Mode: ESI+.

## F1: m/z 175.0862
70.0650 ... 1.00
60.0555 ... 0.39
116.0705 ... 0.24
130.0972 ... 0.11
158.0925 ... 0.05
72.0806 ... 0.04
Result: Unknown. The spectrum may be mixed. Eluted at 13.0 min. Energy setting: 50.

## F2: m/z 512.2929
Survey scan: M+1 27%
70.0650 ... 1.00 <C4H8N+>
110.0722 ... 0.42
338.1855 ... 0.36
109.1247 ... 0.35
276.8891 ... 0.34
304.7167 ... 0.33
319.7665 ... 0.30
Result: Best ion formula, uncertain: C21H38N9O6+. A better scan would help confirm this. Eluted at 13.0 min. Energy setting: 50.

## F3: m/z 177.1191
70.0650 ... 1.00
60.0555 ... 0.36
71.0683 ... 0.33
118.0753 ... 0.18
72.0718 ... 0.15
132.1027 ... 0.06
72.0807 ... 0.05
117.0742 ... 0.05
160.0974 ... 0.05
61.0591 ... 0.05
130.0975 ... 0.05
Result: No annotation. The spectrum may be mixed. Eluted at 13.0 min. Energy setting: 50.

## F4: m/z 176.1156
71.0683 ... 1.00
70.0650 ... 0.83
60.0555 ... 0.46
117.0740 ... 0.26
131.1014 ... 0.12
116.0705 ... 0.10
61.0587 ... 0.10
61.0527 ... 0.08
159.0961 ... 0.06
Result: By mass alone: 116.0705 C5H10NO2+, 70.0650 C4H8N+. The spectrum may be mixed. Eluted at 13.0 min. Energy setting: 50.

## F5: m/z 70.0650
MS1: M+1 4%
70.0650 ... 1.00 <C4H8N+ precursor>
43.0542 ... 0.01 <C3H7+ (loss of HCN)>
41.0384 ... 0.01 <C3H5+ (loss of CH3N)>
68.0493 ... 0.01
Result: Ion formula C4H8N+; adduct and structure open. Eluted at 13.0 min. Energy setting: 50.

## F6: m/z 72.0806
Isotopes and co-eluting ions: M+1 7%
55.0541 ... 1.00 <C4H7+ (loss of NH3)>
72.0807 ... 0.87 <C4H10N+ precursor>
57.0572 ... 0.15
Result: Ion formula C4H10N+; adduct and structure open. May be an in-source fragment. Eluted at 13.0 min. Energy setting: 50.

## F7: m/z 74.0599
74.0599 ... 1.00 <C3H8NO+ precursor>
56.0494 ... 0.96 <C3H6N+ (loss of H2O)>
57.0334 ... 0.53 <C3H5O+ (loss of NH3)>
48.5308 ... 0.04
45.2388 ... 0.04
58.6833 ... 0.04
42.4283 ... 0.04
Result: C3H8NO+; most likely C3H7NO as [M+H]+. No structure assigned. Eluted at 13.0 min. Energy setting: 50.
Chance of each structure for C3H7NO [M+H]+: Aminoacetone, CC(=O)CN: 39% | Propanamide, CCC(N)=O: 9% | 2-aminoprop-2-en-1-ol, C=C(N)CO: 3% | other: 49%

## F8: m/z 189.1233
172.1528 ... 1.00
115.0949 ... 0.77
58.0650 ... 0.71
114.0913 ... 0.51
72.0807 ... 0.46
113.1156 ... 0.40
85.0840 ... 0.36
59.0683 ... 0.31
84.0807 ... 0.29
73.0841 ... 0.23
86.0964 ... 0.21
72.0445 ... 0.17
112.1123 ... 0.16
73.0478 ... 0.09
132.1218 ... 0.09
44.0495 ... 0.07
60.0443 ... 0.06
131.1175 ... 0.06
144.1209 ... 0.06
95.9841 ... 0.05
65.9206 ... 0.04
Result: Best ion formula, uncertain: C8H17N2O3+. The spectrum may be mixed. Eluted at 13.1 min. Energy setting: 50.

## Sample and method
Organism: Escherichia coli
Acquired on: Thermo Orbitrap Exploris 240
Dose: 4x MIC
Time: 4 h
Material: culture supernatant
Strain: clinical isolate
Data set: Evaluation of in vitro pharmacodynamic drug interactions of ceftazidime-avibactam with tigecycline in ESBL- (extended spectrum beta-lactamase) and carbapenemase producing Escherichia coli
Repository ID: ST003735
